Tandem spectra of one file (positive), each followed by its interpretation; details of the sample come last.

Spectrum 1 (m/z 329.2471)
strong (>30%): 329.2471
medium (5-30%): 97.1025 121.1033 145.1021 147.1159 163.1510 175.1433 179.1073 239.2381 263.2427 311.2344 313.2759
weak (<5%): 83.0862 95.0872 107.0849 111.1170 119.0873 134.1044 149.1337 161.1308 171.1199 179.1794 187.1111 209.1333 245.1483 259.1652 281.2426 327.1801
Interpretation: Composition C22H33O2+; not identified further. tR 581 s.

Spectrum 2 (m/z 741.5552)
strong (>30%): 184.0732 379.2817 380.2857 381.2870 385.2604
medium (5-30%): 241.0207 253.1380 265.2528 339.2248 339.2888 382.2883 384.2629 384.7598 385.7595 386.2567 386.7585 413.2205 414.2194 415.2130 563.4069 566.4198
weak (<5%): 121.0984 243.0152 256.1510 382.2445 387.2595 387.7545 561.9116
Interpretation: Candidate ion formulas, none certain: C41H78N2O7P+, score 0.12. tR 587 s.

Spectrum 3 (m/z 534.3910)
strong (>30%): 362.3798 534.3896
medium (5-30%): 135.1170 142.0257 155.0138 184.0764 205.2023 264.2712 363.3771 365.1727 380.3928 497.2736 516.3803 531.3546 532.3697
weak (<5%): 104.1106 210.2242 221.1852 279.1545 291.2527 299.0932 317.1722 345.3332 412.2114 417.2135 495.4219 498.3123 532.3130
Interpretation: Losses from the precursor: H2O to 516.3803. Small ions: 135.1170 C10H15+. tR 612 s.

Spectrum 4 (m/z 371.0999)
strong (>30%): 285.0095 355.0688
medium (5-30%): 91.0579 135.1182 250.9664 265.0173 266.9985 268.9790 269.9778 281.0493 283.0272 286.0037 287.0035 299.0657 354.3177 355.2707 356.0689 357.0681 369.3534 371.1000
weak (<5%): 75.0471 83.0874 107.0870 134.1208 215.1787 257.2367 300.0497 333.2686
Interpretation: Reads as siloxane background ion. tR 630 s.

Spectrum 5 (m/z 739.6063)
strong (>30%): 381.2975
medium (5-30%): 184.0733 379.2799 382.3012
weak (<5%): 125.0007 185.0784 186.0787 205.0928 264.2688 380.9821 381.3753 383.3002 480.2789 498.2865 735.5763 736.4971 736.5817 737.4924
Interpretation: Composition C42H84NaO8+; not identified further. A better scan would help confirm this. tR 632 s.
Fragment ions: m/z 184.0733 C9H12O4+• | m/z 381.2975 C21H42NaO4+

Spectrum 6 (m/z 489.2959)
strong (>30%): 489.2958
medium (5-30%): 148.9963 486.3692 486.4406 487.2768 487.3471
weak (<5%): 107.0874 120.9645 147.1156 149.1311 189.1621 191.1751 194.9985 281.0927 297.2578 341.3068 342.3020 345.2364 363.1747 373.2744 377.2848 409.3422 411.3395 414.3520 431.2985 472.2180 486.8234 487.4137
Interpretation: Best ion formula, uncertain: C23H47NaO7P+. This ion alone may not settle the call. tR 637 s.

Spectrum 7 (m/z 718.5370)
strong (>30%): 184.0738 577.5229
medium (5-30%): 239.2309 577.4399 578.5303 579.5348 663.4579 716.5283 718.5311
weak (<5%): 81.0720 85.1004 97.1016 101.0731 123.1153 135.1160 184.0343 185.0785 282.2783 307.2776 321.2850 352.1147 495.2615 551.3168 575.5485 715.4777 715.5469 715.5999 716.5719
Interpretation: Composition C39H77NO8P+; not identified further. tR 708 s.

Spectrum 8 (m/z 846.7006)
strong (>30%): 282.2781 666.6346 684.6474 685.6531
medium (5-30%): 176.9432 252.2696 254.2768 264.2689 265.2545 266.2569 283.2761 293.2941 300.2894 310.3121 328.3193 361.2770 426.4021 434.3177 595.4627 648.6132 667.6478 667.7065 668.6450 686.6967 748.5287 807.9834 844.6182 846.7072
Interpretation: Composition C48H96NO10+; not identified further. A better scan would help confirm this. tR 798 s.

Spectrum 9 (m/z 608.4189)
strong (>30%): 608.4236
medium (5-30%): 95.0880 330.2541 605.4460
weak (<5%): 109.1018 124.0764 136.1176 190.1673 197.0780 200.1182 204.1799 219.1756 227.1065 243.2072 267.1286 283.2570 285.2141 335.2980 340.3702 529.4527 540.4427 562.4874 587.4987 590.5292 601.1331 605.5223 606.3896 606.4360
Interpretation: Small ions: 124.0764 C7H10NO+, 109.1018 C8H13+. tR 827 s.

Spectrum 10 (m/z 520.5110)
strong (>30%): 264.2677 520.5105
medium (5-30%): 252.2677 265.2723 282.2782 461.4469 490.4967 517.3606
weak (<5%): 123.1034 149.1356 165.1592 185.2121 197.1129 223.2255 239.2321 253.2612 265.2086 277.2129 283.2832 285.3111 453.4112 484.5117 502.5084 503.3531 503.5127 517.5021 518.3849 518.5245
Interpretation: Composition C34H66NO2+; not identified further. A better scan would help confirm this. tR 832 s.

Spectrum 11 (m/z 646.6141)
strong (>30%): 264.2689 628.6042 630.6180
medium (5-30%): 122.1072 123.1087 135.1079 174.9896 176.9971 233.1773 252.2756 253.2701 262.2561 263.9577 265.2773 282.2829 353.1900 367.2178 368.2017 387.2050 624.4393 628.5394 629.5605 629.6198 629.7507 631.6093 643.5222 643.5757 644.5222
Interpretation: Probably Cer 42:3;O2, C42H79NO3, as [M+H]+. tR 862 s.
Fragment ions: m/z 264.2689 C18H34N+ | m/z 628.6042 C42H78NO2+ loss of H2O

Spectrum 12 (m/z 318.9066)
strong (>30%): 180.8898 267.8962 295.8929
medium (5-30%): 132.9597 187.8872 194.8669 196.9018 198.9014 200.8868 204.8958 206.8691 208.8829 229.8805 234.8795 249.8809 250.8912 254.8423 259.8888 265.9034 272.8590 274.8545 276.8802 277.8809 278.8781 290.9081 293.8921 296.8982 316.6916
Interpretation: Reads as inorganic or metal-containing ion. tR 898 s.

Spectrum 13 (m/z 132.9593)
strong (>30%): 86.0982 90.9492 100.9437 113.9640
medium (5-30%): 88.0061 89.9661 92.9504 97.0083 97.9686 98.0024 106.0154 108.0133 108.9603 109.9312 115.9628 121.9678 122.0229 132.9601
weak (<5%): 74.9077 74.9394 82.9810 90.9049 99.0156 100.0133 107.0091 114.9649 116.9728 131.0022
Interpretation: Reads as inorganic or metal-containing ion. tR 899 s.

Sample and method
Organism or sample type: Mus musculus
Acquired on: maXis
Study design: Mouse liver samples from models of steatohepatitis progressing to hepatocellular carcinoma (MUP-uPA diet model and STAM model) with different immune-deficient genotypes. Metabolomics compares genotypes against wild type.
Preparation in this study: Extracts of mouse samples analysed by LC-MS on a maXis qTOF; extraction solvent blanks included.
Run details: model: MUP-uPA; genotype: wild type
Data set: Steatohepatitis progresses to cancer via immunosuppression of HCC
